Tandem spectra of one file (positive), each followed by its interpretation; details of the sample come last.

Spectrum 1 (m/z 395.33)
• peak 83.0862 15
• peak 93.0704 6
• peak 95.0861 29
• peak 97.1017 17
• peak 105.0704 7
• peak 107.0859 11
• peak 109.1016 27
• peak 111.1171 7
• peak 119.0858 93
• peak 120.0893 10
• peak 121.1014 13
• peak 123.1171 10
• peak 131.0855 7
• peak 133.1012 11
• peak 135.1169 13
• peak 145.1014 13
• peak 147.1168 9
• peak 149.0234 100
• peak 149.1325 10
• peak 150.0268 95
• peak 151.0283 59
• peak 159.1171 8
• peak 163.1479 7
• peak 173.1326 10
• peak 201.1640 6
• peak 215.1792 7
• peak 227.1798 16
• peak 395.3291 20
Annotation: Low-mass fragments fit 119.0858 C9H11+, 109.1016 C8H13+, 95.0861 C7H11+. RT = 54.9 min

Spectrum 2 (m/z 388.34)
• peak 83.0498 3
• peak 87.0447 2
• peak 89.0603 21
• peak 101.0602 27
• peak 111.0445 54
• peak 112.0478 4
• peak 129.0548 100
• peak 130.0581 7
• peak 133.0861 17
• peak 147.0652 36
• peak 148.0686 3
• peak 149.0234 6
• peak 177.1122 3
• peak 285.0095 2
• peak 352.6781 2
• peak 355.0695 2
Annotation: Low-mass fragments fit 129.0548 C6H9O3+, 111.0445 C6H7O2+, 101.0602 C5H9O2+. RT = 55.0 min

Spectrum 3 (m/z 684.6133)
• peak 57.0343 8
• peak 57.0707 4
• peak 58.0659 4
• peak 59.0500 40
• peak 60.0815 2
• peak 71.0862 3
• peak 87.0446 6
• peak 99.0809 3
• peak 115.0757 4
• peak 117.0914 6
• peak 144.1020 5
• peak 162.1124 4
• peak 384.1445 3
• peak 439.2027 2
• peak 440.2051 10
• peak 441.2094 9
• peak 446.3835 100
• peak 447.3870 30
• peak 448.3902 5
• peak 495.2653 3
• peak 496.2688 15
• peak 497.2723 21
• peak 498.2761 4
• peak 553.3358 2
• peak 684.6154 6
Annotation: Low-mass fragments fit 117.0914 C6H13O2+, 59.0500 C3H7O+, 57.0343 C3H5O+. RT = 55.0 min

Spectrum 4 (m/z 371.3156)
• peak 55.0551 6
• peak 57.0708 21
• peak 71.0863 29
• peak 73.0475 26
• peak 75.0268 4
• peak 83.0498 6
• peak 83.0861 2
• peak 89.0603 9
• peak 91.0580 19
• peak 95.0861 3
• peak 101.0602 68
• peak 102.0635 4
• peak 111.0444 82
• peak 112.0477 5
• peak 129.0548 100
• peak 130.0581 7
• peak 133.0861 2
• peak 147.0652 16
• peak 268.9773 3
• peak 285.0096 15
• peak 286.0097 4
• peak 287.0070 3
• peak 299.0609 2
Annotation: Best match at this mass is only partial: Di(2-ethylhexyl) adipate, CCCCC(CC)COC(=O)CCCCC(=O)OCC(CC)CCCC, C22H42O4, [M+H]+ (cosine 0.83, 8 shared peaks). Low-mass fragments fit 129.0548 C6H9O3+, 111.0444 C6H7O2+, 101.0602 C5H9O2+. RT = 55.0 min

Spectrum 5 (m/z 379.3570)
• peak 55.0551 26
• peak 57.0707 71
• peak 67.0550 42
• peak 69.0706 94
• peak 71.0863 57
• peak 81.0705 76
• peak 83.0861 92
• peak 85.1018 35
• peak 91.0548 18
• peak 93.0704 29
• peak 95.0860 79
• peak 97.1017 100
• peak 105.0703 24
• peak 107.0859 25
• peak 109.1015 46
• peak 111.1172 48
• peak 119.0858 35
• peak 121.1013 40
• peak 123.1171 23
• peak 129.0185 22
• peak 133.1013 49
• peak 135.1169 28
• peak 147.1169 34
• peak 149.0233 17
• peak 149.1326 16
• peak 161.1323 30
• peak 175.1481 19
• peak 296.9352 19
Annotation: Low-mass fragments fit 97.1017 C7H13+, 83.0861 C6H11+, 69.0706 C5H9+. RT = 55.0 min

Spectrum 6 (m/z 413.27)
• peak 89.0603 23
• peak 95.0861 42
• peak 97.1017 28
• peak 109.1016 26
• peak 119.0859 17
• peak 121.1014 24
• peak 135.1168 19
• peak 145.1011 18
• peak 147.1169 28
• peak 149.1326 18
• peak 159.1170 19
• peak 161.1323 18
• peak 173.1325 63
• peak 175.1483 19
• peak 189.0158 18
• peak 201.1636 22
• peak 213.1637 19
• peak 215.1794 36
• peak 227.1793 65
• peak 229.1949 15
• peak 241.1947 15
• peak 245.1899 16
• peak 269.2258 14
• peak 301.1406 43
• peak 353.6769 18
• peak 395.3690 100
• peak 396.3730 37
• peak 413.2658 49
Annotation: Low-mass fragments fit 109.1016 C8H13+, 97.1017 C7H13+, 95.0861 C7H11+. RT = 55.0 min

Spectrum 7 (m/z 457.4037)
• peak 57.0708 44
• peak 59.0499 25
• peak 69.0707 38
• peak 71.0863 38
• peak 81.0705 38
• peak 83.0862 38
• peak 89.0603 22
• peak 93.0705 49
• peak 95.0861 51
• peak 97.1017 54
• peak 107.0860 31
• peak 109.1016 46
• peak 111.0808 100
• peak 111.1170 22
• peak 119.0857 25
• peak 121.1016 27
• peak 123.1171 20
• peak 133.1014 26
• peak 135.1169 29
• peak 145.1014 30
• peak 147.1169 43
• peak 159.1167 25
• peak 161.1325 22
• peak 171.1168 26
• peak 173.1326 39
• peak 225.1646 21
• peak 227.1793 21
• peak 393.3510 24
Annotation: Low-mass fragments fit 111.0808 C7H11O+, 97.1017 C7H13+, 95.0861 C7H11+. RT = 55.1 min

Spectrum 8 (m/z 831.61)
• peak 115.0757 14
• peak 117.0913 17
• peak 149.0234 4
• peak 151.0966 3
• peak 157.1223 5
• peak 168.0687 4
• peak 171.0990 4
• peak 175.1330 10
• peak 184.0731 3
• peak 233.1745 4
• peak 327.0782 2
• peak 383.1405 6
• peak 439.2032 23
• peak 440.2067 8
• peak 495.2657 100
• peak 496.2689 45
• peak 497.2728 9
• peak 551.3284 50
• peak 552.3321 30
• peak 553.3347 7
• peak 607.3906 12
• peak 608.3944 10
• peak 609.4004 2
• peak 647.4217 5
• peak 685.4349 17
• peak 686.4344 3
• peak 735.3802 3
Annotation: Low-mass fragments fit 117.0913 C6H13O2+, 115.0757 C6H11O2+. RT = 55.2 min

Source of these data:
Species: Theonella swinhoei
MS platform: Q Exactive
Strain: yellow chemotype
Material: whole sponge
Data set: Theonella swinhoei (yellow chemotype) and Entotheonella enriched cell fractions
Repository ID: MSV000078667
